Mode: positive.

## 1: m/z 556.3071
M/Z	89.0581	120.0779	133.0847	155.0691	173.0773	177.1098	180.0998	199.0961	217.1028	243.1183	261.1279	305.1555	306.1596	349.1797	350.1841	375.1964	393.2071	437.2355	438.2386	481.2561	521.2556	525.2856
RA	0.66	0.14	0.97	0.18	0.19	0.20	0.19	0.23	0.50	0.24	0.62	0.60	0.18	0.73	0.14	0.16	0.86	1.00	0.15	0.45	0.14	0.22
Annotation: Tentative composition C28H47NO8P+. The call may need more than this one scan. RT = 3.7 min

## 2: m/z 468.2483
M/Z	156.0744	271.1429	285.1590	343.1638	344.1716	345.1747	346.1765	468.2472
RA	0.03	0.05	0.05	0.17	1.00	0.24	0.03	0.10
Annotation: Tentative composition C26H34N3O5+. A better scan would help confirm this. RT = 3.8 min

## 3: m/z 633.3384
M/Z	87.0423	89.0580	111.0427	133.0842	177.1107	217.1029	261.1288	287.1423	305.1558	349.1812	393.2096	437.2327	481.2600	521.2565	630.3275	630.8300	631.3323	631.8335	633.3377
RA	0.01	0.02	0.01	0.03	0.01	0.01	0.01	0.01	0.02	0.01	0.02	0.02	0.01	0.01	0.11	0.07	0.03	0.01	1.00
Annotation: By mass alone: 89.0580 C4H9O2+, 87.0423 C4H7O2+. Often a marker: 89.0580 (polyethylene glycol unit); isomers are possible. Formula: undetermined. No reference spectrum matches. RT = 3.8 min

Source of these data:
Source: Homo sapiens
Mass spectrometer: maXis
Preparation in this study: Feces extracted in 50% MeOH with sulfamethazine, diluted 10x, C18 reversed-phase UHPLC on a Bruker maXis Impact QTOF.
Sample metadata: material: feces; treatment: no buffer; method: C18 RP-UHPLC, Bruker maXis Impact; clinical group: HIV infection with opioid and methamphetamine addiction; extract: 50% methanol
Dataset: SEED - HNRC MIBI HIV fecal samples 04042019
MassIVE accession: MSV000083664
